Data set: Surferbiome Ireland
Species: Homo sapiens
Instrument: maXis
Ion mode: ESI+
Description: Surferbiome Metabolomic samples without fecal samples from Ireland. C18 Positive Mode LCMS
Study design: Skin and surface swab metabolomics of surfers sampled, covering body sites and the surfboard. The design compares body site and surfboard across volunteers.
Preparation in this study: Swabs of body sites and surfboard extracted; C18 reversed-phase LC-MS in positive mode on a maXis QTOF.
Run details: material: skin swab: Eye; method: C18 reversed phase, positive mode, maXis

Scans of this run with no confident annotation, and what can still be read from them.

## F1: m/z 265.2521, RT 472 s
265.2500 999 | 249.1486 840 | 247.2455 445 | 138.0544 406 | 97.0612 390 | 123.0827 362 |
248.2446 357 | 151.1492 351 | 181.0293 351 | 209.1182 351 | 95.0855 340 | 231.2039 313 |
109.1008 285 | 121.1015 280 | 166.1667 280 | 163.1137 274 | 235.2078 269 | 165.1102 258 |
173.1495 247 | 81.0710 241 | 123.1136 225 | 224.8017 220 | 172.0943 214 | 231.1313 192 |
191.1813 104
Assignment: Small ions: 121.1015 C9H13+, 109.1008 C8H13+, 95.0855 C7H11+.

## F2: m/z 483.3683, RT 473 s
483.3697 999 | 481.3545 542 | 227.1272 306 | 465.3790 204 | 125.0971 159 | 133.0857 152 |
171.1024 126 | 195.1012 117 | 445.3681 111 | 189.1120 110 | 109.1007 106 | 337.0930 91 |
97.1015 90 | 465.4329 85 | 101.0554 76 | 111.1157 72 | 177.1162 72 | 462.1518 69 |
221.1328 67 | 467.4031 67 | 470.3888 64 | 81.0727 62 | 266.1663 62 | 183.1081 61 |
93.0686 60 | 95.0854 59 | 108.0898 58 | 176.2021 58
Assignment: Ion formula probably C28H51O6+. Possibly formed in the source.

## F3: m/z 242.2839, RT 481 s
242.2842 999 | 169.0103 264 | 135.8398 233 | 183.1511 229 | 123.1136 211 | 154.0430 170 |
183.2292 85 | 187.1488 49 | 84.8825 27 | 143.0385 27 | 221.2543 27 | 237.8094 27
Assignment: Ion formula probably C16H36N+. This scan alone may not settle the call.

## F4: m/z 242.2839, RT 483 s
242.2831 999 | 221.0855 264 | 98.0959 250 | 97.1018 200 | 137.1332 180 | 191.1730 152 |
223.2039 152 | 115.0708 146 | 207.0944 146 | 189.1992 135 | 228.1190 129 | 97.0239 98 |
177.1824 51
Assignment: Ion formula probably C16H36N+. This scan alone may not settle the call.

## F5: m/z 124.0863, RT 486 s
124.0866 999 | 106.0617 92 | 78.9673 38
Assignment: Ion formula probably C6H10N3+. This scan alone may not settle the call.

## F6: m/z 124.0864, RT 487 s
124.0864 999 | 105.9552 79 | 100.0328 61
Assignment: Ion formula probably C6H10N3+. This scan alone may not settle the call.

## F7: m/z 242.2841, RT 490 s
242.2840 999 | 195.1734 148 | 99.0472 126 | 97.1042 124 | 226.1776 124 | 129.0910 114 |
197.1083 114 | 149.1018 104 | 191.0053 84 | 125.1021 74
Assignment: Ion formula probably C16H36N+.

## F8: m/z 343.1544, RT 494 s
163.0744 999 = C10H11O2+ | 105.0337 647 = C7H5O+ | 341.3928 216 | 164.0784 213 | 327.2063 105 | 215.1762 102 |
341.2288 98 | 96.0358 97 | 167.1087 97 | 324.3212 93 | 327.2838 93 | 187.9875 84 |
121.0645 73 = C8H9O+ | 146.0546 73 | 341.2614 71 | 257.2460 70 | 168.8606 68 | 93.0708 64 = C7H9+ |
341.1958 64 | 161.8748 61 | 311.2110 57 | 163.1723 43
Assignment: Likely Di(propylene glycol) dibenzoate, CC(COCC(C)OC(=O)c1ccccc1)OC(=O)c1ccccc1 or a close isomer (C20H22O5, [M+H]+).
Possible structures for C20H22O5 [M+H]+ (probability): Di(propylene glycol) dibenzoate, CC(COCC(C)OC(=O)c1ccccc1)OC(=O)c1ccccc1 0.40 | 2-(2-benzoyloxypropoxy)propyl benzoate, CC(COC(=O)c1ccccc1)OCC(C)OC(=O)c1ccccc1 0.21 | 3-(3-benzoyloxypropoxy)propyl benzoate, O=C(OCCCOCCCOC(=O)c1ccccc1)c1ccccc1 0.11 | 3-(2-benzoyloxypropoxy)propyl benzoate, CC(COCCCOC(=O)c1ccccc1)OC(=O)c1ccccc1 0.03 | not listed 0.25

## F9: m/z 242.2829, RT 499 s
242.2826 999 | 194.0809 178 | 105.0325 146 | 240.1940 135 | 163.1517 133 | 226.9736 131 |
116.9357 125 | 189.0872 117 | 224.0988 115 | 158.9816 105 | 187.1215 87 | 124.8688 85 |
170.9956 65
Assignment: Ion formula probably C16H36N+. This scan alone may not settle the call. Much of the strong signal is not assigned to this ion.

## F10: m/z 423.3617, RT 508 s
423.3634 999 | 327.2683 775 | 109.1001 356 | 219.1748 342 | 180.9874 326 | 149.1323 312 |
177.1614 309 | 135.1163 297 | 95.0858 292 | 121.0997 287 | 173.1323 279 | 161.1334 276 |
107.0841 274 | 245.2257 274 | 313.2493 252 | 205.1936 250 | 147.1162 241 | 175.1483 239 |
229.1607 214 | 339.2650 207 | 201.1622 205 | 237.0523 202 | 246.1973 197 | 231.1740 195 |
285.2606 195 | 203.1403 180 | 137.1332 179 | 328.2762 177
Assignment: Ion formula probably C30H47O+.

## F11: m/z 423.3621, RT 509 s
423.3629 999 = C30H47O+ (precursor) | 327.2670 592 = C23H35O+ loss of C7H12 | 219.1745 502 = C15H23O+ | 180.9901 362 | 189.1666 280 | 121.1015 269 = C9H13+ |
339.2692 262 = C24H35O+ loss of C6H12 | 161.1331 252 = C12H17+ | 109.1005 210 = C8H13+ | 217.1971 203 | 107.0850 174 = C8H11+ | 367.1889 172 |
340.2760 166 = C24H36O+• | 191.1795 153 = C14H23+ | 135.1143 146 | 123.1153 145 | 205.1911 144 | 173.1308 141 |
205.1587 134 = C14H21O+ | 328.2690 131 | 133.1002 128 = C10H13+ | 231.2081 127 | 313.2522 123 = C22H33O+ | 237.0506 119 |
193.1618 116 | 218.2043 115 | 259.2076 108 | 159.1254 107
Assignment: C30H47O+; most likely C30H46O as [M+H]+. No structure assigned.

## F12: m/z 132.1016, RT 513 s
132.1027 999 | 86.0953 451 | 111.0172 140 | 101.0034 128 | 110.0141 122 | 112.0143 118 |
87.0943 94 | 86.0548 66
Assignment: Ion formula C6H14NO2+; adduct and structure open. This scan alone may not settle the call.

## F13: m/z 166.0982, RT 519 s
166.0971 999 = C8H12N3O+ (precursor) | 124.0876 928 = C6H10N3+ loss of C2H2O | 108.0446 158 = C6H6NO+ loss of C2H6N2 | 125.0747 128 | 86.0015 116 | 107.0612 111 = C6H7N2+ loss of C2H5NO |
126.0624 101 | 82.0279 77 = C4H4NO+ loss of C4H8N2 | 120.0822 75
Assignment: C8H12N3O+; most likely C8H11N3O as [M+H]+. No structure assigned.

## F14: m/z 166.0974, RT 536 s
166.0983 999 = C8H12N3O+ (precursor) | 124.0869 843 = C6H10N3+ loss of C2H2O | 125.0841 202 | 148.0892 113 | 149.0819 94 | 107.0590 92 |
151.0136 89 | 127.1225 85 | 120.0822 75 | 108.0404 60 | 138.1082 59 | 147.8728 53 |
115.1115 47 | 122.0858 44
Assignment: C8H12N3O+; most likely C8H11N3O as [M+H]+. No structure assigned. This scan alone may not settle the call.

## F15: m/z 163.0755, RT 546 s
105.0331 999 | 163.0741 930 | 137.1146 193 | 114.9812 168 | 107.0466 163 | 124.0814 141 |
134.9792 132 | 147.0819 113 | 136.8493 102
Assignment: C10H11O2+; most likely C10H10O2 as [M+H]+. No structure assigned.

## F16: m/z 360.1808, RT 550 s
163.0761 999 = C10H11O2+ | 105.0331 261 = C7H5O+ | 164.0783 142 | 343.1478 48
Assignment: Tentatively Di(propylene glycol) dibenzoate, CC(COCC(C)OC(=O)c1ccccc1)OC(=O)c1ccccc1 (C20H22O5, [M+NH4]+). Class: Benzene and substituted derivatives. This scan alone may not settle the call.
Possible structures for C20H22O5 [M+NH4]+ (probability): Di(propylene glycol) dibenzoate, CC(COCC(C)OC(=O)c1ccccc1)OC(=O)c1ccccc1 0.55 | 2-(2-benzoyloxypropoxy)propyl benzoate, CC(COC(=O)c1ccccc1)OCC(C)OC(=O)c1ccccc1 0.09 | 2-(1-benzoyloxypropan-2-yloxy)propyl benzoate, CC(COC(=O)c1ccccc1)OC(C)COC(=O)c1ccccc1 0.04 | 3-(3-benzoyloxypropoxy)propyl benzoate, O=C(OCCCOCCCOC(=O)c1ccccc1)c1ccccc1 0.03 | not listed 0.29

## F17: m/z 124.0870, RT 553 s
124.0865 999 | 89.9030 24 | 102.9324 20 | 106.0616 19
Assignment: Ion formula probably C6H10N3+. This scan alone may not settle the call.

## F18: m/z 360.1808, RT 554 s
163.0750 999 = C10H11O2+ | 105.0330 247 = C7H5O+ | 164.0772 101
Assignment: Ion formula probably C20H26NO5+. This ion alone may not settle the call.

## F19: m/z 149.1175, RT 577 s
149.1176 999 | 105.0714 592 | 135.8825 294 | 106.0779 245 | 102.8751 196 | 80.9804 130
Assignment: Ion formula probably C7H17O3+.
